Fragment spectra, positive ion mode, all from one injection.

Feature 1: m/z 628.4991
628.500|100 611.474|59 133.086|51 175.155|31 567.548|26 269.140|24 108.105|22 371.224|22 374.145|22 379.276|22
Tentative composition C32H70NO10+. This scan alone may not settle the call. RT = 454 s

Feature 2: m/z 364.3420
151.097|100[C6H15O4+] 347.316|98[C20H43O4+ (loss of NH3)] 348.315|73 133.087|25 89.061|20 127.149|17[C9H19+] 347.277|17 149.989|15 111.112|14 125.130|14
Tentative composition C20H46NO4+. Estimated probability 0.58. RT = 460 s.
Ranked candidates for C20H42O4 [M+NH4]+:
- 2-[2-(2-tetradecoxyethoxy)ethoxy]ethanol, CCCCCCCCCCCCCCOCCOCCOCCO, p=0.20
- other, p=0.80

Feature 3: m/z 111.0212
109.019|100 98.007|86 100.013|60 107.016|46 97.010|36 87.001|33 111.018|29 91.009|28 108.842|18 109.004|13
Tentative composition C2H8O3P+. This scan alone may not settle the call. Much of the strong signal is not assigned to this ion. RT = 506 s

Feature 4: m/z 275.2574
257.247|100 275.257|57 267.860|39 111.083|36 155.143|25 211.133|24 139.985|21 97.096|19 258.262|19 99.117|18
Tentative composition C16H35O3+. This scan alone may not settle the call. Much of the strong signal is not assigned to this ion. RT = 474 s

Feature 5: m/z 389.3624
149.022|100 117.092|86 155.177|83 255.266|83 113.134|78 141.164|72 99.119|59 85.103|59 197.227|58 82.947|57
Ion formula C23H49O4+; adduct and structure open. Another ion of the same compound would help confirm this. Much of the strong signal is not assigned to this ion. RT = 518 s

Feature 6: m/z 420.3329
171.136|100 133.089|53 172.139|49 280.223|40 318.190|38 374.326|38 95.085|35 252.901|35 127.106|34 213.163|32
Tentative composition C22H46NO6+. This scan alone may not settle the call. Much of the strong signal is not assigned to this ion. RT = 462 s

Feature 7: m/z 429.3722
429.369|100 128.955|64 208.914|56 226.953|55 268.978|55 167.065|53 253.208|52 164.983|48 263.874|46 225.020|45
Ion formula C29H49O2+; adduct and structure open. This scan alone may not settle the call. Much of the strong signal is not assigned to this ion. RT = 536 s

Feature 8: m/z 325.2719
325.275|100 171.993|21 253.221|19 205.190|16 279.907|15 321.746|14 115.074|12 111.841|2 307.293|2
Tentative composition C20H37O3+. This scan alone may not settle the call. RT = 461 s

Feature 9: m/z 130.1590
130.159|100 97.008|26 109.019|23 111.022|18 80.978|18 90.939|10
Tentative composition C8H20N+. RT = 569 s

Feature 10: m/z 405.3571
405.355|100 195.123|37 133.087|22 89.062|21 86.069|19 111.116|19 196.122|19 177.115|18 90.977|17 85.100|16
Tentative composition C23H49O5+. Much of the strong signal is not assigned to this ion. RT = 478 s

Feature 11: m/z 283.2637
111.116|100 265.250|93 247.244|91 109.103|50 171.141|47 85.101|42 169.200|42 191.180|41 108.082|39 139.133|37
Ion formula C18H35O2+; adduct and structure open. Much of the strong signal is not assigned to this ion. RT = 480 s

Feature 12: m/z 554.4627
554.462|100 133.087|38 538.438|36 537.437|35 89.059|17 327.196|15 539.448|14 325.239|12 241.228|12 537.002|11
Ion formula C29H64NO8+; adduct and structure open. This scan alone may not settle the call. RT = 476 s

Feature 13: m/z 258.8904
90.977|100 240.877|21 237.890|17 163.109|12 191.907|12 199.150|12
Reads as inorganic or metal-containing ion. This scan alone may not settle the call. Estimated probability 0.78. RT = 566 s

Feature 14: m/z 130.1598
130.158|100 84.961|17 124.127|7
Tentative composition C8H20N+. This scan alone may not settle the call. RT = 576 s

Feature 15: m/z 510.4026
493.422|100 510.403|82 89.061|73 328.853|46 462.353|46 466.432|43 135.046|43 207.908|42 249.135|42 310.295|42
By mass alone: 89.061 C4H9O2+. Possible markers: 89.061 (polyethylene glycol unit). Formula: undetermined. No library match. RT = 466 s

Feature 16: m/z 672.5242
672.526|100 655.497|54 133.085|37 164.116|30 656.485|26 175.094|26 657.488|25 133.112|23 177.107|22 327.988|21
Tentative composition C34H74NO11+. This scan alone may not settle the call. Much of the strong signal is not assigned to this ion. RT = 453 s

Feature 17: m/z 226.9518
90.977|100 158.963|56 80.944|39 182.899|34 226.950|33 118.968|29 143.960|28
Reads as inorganic or metal-containing ion. Estimated probability 0.80. RT = 516 s

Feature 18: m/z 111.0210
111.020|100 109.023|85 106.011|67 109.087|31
Tentative composition C2H8O3P+. This scan alone may not settle the call. Much of the strong signal is not assigned to this ion. RT = 465 s

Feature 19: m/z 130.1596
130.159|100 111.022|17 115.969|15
Tentative composition C8H20N+. This scan alone may not settle the call. RT = 568 s

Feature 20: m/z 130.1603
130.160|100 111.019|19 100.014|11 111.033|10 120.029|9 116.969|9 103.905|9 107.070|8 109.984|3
Ion formula C8H20N+; adduct and structure open. This scan alone may not settle the call. RT = 564 s

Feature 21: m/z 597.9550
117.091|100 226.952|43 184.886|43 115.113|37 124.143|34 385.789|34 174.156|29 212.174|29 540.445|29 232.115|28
By mass alone: 115.113 C7H15O+. Formula: undetermined. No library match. RT = 550 s

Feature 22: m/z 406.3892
389.363|100[C23H49O4+ (loss of NH3)] 117.092|46[C6H13O2+] 313.311|45[C20H41O2+ (loss of C3H11NO2)] 197.227|39[C14H29+] 390.363|34 255.269|31 314.317|19 85.103|18 256.272|17 113.133|16[C8H17+]
Ion C23H52NO4+, likely [M+NH4]+ of C23H48O4; structure open. Estimated probability 0.83. RT = 518 s.
Ranked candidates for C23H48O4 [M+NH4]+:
- CCCCCCCCCCCCCCOCC(C)OCC(C)OCC(C)O, p=0.34
- 2-[2-(2-tetradecoxypropoxy)propoxy]propan-1-ol, CCCCCCCCCCCCCCOC(C)COC(C)COC(C)CO, p=0.06
- other, p=0.60

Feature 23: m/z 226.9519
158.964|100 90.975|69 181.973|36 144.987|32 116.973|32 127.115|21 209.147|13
Reads as inorganic or metal-containing ion. This scan alone may not settle the call. Estimated probability 0.78. RT = 520 s

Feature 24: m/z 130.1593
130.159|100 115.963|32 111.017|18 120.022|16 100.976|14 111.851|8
Tentative composition C8H20N+. RT = 556 s

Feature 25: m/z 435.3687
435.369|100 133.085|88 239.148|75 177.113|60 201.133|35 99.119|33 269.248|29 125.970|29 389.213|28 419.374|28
Tentative composition C24H51O6+. Much of the strong signal is not assigned to this ion. RT = 456 s

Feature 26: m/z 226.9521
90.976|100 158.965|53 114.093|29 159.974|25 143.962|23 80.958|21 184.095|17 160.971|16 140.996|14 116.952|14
Reads as salt cluster ion (C3HO4F3Na3+). This scan alone may not settle the call. Estimated probability 0.95. RT = 561 s

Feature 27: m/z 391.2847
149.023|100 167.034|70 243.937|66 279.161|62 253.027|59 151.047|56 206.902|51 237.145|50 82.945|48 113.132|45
Tentative composition C24H39O4+. Much of the strong signal is not assigned to this ion. RT = 524 s

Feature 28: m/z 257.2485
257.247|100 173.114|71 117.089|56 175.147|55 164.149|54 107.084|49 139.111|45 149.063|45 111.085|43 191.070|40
Ion formula C16H33O2+; adduct and structure open. This scan alone may not settle the call. Much of the strong signal is not assigned to this ion. RT = 471 s

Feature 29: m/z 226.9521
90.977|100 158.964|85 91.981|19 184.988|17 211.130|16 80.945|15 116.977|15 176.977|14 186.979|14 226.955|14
Reads as salt cluster ion (C3H3O6Na4+). This scan alone may not settle the call. Estimated probability 0.95. RT = 569 s

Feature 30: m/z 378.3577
361.334|100[C21H45O4+ (loss of NH3)] 151.098|92[C6H15O4+] 89.060|36 133.087|24 177.160|21 136.886|18 362.329|16[C20H44NO4+ (loss of CH4)] 152.101|15 136.974|15 179.094|15
Ion C21H48NO4+, likely [M+NH4]+ of C21H44O4; structure open. This scan alone may not settle the call. Estimated probability 0.70. RT = 477 s.
Ranked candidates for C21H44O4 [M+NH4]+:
- 2-[2-(2-pentadecoxyethoxy)ethoxy]ethanol, CCCCCCCCCCCCCCCOCCOCCOCCO, p=0.30
- other, p=0.70

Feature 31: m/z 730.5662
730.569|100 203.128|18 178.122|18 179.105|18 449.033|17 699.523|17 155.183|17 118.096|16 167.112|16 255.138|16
Tentative composition C37H80NO12+. This scan alone may not settle the call. RT = 467 s

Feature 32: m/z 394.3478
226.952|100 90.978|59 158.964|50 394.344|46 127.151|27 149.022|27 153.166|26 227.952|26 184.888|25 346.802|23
Ion formula C28H44N+; adduct and structure open. This scan alone may not settle the call. Much of the strong signal is not assigned to this ion. RT = 558 s

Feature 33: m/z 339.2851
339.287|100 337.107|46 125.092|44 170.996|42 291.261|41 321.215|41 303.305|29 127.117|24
Tentative composition C19H40NaO3+. Another ion of the same compound would help confirm this. RT = 482 s

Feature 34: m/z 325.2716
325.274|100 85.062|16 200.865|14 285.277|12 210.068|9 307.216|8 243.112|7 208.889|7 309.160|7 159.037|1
Tentative composition C20H37O3+. This scan alone may not settle the call. RT = 460 s

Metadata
Organism or sample type: Homo sapiens
Mass spectrometer: maXis
Sample metadata: material: skin swab, Armpit; method: C18 positive ESI, maXis Q-TOF; clinical group: healthy; treatment: personal products resumed; time: week 9
Study: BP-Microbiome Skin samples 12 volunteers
